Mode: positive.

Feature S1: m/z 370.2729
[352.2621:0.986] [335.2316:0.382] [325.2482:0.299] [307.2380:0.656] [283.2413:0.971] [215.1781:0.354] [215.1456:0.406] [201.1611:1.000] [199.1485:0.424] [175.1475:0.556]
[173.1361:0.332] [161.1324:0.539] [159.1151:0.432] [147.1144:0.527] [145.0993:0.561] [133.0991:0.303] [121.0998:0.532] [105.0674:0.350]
Neutral losses: H2O to 352.2621. By mass alone: 161.1324 C12H17+. RT 5.2 min.

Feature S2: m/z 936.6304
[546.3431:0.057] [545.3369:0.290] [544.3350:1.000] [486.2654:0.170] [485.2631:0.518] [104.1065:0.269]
Ion formula probably C54H86N3O10+. Another ion of the same compound would help confirm this. Estimated probability 0.67. RT 6.0 min.
Peak formulas, by exact mass: 544.3350 C30H46N3O6+ | 104.1065 C5H14NO+

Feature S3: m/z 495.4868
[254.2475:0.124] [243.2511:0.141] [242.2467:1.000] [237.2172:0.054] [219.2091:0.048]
Ranked ion formulas (unconfirmed): C31H63N2O2+ 0.44. RT 6.6 min.

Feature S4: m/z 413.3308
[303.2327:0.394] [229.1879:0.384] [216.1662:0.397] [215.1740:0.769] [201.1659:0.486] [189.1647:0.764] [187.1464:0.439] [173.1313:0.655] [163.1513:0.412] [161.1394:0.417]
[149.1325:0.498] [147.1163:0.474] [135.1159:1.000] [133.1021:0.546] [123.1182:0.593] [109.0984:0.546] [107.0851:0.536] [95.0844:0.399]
By mass alone: 161.1394 C6H17N4O+, 149.1325 C11H17+, 147.1163 C11H15+, 135.1159 C10H15+, 107.0851 C8H11+. RT 7.3 min.

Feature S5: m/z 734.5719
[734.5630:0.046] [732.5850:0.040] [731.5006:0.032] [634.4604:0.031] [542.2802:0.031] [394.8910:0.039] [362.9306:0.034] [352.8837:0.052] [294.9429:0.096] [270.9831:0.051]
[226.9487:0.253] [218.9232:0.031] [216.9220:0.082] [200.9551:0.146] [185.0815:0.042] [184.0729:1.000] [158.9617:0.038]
Ion formula probably C40H81NO8P+. Estimated probability 0.66. RT 9.1 min.
Peak formulas, by exact mass: 734.5630 C40H81NO8P+ (precursor) | 184.0729 C5H15NO4P+

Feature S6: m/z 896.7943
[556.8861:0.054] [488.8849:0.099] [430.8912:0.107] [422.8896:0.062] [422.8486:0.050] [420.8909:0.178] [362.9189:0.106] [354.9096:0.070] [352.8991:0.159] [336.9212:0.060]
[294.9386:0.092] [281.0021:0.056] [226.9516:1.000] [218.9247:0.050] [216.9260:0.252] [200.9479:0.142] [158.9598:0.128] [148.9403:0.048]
Likely salt cluster ion: C12H12O24ClNa14+. Estimated probability 0.59. RT 12.1 min.

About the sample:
Source given for the study: animalia
Instrument: maXis
Preparation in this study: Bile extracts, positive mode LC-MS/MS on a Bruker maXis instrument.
Method: positive mode LC-MS/MS, maXis
Material: bile
Data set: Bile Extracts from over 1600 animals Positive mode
Keywords: Bile Acids, Animals, Bile Salts
